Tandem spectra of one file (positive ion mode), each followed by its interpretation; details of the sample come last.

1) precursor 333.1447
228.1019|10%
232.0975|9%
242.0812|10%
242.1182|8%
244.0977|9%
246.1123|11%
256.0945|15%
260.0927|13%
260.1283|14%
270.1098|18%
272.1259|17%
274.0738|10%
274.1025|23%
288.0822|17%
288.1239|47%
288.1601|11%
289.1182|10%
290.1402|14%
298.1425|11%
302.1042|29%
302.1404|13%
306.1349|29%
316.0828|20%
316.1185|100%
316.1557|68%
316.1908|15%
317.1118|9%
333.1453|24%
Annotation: Precursor loses NH3 to 316.1185, CH3NO to 288.1239, C3H9NO2 to 242.0812. Eluted at 2.9 min.

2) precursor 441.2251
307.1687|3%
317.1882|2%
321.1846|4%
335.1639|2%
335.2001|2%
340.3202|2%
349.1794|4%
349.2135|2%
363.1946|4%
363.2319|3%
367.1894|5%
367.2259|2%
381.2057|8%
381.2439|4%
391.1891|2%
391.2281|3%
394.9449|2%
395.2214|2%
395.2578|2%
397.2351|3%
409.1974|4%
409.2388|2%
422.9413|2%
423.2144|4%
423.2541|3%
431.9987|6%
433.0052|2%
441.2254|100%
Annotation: Precursor loses H2O to 423.2144, CH4O to 409.1974, CO2 to 397.2351. Eluted at 9.4 min.

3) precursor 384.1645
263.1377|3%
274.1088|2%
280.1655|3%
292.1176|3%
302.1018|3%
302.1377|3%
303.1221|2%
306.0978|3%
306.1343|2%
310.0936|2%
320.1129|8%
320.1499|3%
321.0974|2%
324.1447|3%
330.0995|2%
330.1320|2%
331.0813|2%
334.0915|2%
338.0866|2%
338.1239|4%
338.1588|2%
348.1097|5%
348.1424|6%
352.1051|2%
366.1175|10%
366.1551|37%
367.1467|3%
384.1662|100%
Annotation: Precursor loses 2 H2O to 348.1424. Formula candidates: C19H30NO3S2+ (score 0.09, explains 60%). Eluted at 1.8 min.

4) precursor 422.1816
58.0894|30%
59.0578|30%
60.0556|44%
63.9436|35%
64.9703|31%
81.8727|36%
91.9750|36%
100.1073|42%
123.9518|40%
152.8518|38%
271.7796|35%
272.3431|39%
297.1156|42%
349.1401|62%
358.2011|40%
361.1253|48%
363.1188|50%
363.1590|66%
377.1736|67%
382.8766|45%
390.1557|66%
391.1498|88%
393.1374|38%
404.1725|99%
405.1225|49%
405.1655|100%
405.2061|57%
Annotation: Ion formula probably C22H24N5O4+. Eluted at 3.7 min.

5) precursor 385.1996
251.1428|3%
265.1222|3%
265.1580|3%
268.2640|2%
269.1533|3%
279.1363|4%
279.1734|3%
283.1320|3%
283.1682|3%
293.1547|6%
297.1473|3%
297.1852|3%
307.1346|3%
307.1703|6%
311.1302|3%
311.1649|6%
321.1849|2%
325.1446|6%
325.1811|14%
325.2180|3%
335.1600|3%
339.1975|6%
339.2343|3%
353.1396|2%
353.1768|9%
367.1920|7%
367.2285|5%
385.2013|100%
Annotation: Ion formula probably C23H29O5+. Eluted at 8.8 min.

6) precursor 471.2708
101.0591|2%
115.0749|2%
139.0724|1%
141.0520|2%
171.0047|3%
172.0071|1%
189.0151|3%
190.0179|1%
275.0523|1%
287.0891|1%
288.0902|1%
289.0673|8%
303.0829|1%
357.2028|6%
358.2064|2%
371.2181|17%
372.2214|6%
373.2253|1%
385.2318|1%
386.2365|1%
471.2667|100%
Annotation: By mass alone: 115.0749 C6H11O2+, 101.0591 C5H9O2+. Eluted at 11.0 min.

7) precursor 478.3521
57.0699|11% <C4H9+>
62.9686|3%
65.9329|3%
66.0038|3%
71.0851|16% <C5H11+>
85.0643|100% <C5H9O+>
85.1007|19% <C6H13+>
97.9476|3%
99.0798|36% <C6H11O+>
113.0953|18% <C7H13O+>
127.1101|5%
141.1271|19% <C9H17O+>
149.0227|30% <C8H5O3+>
151.8848|3%
167.0329|3%
169.1580|3%
187.0956|16% <C9H15O4+>
235.2401|3%
283.8584|4%
292.1745|3%
301.1273|3%
348.7056|3%
390.4240|4%
462.0519|3%
478.3465|14% <C28H48NO5+ (precursor)>
Annotation: Ion formula probably C28H48NO5+. Confidence 0.69. Eluted at 10.9 min.

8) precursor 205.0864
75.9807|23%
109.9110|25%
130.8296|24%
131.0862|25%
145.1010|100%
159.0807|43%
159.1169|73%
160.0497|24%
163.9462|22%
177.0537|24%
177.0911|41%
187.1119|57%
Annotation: Ion formula C12H13O3+; adduct and structure open. A better scan would help confirm this. Eluted at 9.7 min.

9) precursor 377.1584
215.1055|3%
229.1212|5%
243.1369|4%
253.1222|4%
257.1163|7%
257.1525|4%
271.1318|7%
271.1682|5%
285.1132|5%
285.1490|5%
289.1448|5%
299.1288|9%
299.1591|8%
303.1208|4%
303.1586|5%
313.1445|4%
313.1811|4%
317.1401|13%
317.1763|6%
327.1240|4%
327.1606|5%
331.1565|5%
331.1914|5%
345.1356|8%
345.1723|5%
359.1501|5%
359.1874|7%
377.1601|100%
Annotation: Ion formula C20H25O7+; adduct and structure open. A better scan would help confirm this. Eluted at 6.8 min.

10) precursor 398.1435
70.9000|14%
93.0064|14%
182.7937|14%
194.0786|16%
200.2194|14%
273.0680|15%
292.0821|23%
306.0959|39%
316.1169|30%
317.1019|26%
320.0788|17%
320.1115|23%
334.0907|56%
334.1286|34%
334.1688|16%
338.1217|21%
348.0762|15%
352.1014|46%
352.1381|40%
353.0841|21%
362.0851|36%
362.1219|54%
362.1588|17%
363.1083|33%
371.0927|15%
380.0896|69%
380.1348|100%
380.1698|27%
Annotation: Precursor loses 2 H2O to 362.1219, C2H7N to 353.0841, CH2O2 to 352.1381, C2H6O to 352.1014. Eluted at 1.5 min.

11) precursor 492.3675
57.0695|11% <C4H9+>
58.9025|2%
71.0850|21% <C5H11+>
77.9953|3%
85.0641|10% <C5H9O+>
85.1007|22% <C6H13+>
95.0849|5% <C7H11+>
99.0799|100% <C6H11O+>
99.1159|3%
111.1162|2%
113.0954|52% <C7H13O+>
113.1317|2%
127.1108|6% <C8H15O+>
133.1607|3%
141.1265|9% <C9H17O+>
143.0291|3%
148.9047|3%
149.0225|9% <C8H5O3+>
149.9939|2%
155.1417|3%
187.9890|3%
213.1572|3%
296.1596|2%
364.1827|2%
410.2965|7%
467.3618|3%
471.7896|3%
492.3654|14% <C29H50NO5+ (precursor)>
Annotation: Ion formula probably C29H50NO5+. Confidence 0.89. Eluted at 11.0 min.

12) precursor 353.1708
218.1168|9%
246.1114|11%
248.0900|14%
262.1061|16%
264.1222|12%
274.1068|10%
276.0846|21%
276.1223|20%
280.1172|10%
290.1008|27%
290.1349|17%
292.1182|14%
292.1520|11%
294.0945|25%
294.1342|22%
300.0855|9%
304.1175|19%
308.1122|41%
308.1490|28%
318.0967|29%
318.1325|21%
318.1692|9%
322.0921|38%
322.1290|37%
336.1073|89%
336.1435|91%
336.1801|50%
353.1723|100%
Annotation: Precursor loses NH3 to 336.1435, CH5N to 322.1290, CH3NO to 308.1490, C2H7N to 308.1122. Eluted at 2.9 min.

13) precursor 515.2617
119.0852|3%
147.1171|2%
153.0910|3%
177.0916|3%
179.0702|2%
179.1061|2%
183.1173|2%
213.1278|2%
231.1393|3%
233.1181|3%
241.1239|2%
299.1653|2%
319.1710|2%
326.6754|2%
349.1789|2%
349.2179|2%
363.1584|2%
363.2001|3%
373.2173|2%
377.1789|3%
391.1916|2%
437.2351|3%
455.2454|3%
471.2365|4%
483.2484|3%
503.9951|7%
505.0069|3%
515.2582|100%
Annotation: By mass alone: 153.0910 C9H13O2+, 119.0852 C9H11+. Eluted at 9.0 min.

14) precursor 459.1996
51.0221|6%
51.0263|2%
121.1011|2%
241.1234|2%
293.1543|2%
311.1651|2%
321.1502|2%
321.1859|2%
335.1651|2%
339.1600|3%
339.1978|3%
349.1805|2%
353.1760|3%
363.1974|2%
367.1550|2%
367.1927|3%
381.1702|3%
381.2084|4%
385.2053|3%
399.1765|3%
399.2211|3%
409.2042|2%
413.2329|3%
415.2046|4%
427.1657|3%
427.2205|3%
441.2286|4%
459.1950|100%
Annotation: Precursor loses C2H4O2 to 399.1765. By mass alone: 121.1011 C9H13+, 51.0221 C4H3+. Eluted at 8.4 min.

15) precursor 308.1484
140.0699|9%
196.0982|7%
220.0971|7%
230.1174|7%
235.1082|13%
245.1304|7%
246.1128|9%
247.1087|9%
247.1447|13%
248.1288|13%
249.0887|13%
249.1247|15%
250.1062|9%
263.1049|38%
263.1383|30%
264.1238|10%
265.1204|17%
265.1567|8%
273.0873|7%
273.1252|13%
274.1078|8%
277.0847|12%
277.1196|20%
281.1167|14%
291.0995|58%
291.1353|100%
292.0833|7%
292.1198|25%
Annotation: Likely metal adduct ion. Confidence 0.72. Eluted at 2.0 min.

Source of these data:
Source given for the study: environmental samples
Instrument: Q Exactive
Setting: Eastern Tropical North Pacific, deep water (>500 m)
Material: deep seawater dissolved organic matter
Title: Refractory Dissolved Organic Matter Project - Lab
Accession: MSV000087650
